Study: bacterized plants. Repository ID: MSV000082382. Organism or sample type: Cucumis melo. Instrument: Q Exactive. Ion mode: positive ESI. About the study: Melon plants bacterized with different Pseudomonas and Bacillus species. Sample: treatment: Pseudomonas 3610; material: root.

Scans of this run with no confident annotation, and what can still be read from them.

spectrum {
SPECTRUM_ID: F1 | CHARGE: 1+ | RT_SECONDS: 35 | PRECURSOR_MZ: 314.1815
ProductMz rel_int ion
85.029 13 C4H5O2+
99.044 4 C5H7O2+
117.055 10 C5H9O3+
117.091 87 C6H13O2+
135.102 100 C6H15O3+
145.050 3
152.070 3
153.041 11
252.123 4
}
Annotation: Ion formula probably C12H28NO8+.

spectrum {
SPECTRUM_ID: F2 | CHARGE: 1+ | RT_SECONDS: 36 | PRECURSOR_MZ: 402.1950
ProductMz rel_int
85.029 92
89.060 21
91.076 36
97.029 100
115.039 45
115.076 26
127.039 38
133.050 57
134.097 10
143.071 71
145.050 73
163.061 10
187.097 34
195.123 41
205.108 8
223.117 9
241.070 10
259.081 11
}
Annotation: Fragments with one fitting formula: 143.071 C7H11O3+, 134.097 C9H12N+, 127.039 C6H7O3+, 115.076 C6H11O2+, 115.039 C5H7O3+, 97.029 C5H5O2+, 91.076 C4H11O2+, 89.060 C4H9O2+, 85.029 C4H5O2+. Commonly read as 89.060 (polyethylene glycol unit), though other structures fit. Ranked ion formulas (unconfirmed): C19H32NO6S+ 0.49. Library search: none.

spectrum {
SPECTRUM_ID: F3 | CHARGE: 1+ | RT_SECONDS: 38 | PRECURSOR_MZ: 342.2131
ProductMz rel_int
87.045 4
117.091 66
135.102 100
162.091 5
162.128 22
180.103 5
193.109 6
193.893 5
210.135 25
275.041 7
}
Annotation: Ranked ion formulas (unconfirmed): C14H32NO8+ 0.52. Top candidate: [M+NH4]+ of C14H28O8. Under C14H32NO8+: fragments: 180.103 C10H14NO2+, 162.128 C11H16N+, 162.091 C10H12NO+, 135.102 C6H15O3+, 117.091 C6H13O2+. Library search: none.

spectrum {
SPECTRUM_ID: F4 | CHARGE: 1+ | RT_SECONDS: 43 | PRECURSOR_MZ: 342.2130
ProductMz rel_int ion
89.060 16 C4H9O2+
117.091 7 C6H13O2+
135.102 100 C6H15O3+
342.213 20 C14H32NO8+ precursor
}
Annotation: Ion formula probably C14H32NO8+. This ion alone may not settle the call.

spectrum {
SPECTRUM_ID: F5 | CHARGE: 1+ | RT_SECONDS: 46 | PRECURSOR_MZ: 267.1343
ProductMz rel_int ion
84.045 12 C4H6NO+
121.065 100 C8H9O+
130.050 18 C5H8NO3+
138.091 22 C8H12NO+
221.129 6 C12H17N2O2+
250.108 23 C13H16NO4+
267.134 15 C13H19N2O4+ precursor
}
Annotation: Likely gamma-glutamyltyramine, NC(CCC(=O)NCCc1ccc(O)cc1)C(=O)O (C13H18N2O4, [M+H]+). Class: Carboxylic acids and derivatives.
Ranked candidates for C13H18N2O4 [M+H]+: 0.72 gamma-glutamyltyramine, NC(CCC(=O)NCCc1ccc(O)cc1)C(=O)O; 0.03 NC(=O)CCC(NCCc1ccc(O)cc1)C(=O)O; 0.25 other

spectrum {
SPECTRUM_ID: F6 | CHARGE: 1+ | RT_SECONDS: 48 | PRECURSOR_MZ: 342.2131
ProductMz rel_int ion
89.060 10 C4H9O2+
117.091 6 C6H13O2+
135.102 100 C6H15O3+
342.215 23 C14H32NO8+ precursor
}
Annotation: Ion formula probably C14H32NO8+. This ion alone may not settle the call.

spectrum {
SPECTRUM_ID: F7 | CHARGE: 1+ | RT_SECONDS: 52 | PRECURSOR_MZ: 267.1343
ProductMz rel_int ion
84.045 12 C4H6NO+
121.065 100 C8H9O+
130.050 21 C5H8NO3+
138.091 23 C8H12NO+
221.129 8 C12H17N2O2+
250.108 22 C13H16NO4+
267.134 16 C13H19N2O4+ precursor
}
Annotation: Likely gamma-glutamyltyramine, NC(CCC(=O)NCCc1ccc(O)cc1)C(=O)O (C13H18N2O4, [M+H]+). Class: Carboxylic acids and derivatives.
Ranked candidates for C13H18N2O4 [M+H]+: 0.72 gamma-glutamyltyramine, NC(CCC(=O)NCCc1ccc(O)cc1)C(=O)O; 0.03 NC(=O)CCC(NCCc1ccc(O)cc1)C(=O)O; 0.25 other

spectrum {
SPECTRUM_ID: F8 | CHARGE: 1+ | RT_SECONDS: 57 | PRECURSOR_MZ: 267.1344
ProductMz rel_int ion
84.044 10 C4H6NO+
121.065 100 C8H9O+
130.050 17 C5H8NO3+
138.092 24 C8H12NO+
221.129 7 C12H17N2O2+
250.108 30 C13H16NO4+
267.134 20 C13H19N2O4+ precursor
}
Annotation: Likely gamma-glutamyltyramine, NC(CCC(=O)NCCc1ccc(O)cc1)C(=O)O (C13H18N2O4, [M+H]+). Class: Carboxylic acids and derivatives.
Ranked candidates for C13H18N2O4 [M+H]+: 0.72 gamma-glutamyltyramine, NC(CCC(=O)NCCc1ccc(O)cc1)C(=O)O; 0.03 NC(=O)CCC(NCCc1ccc(O)cc1)C(=O)O; 0.25 other
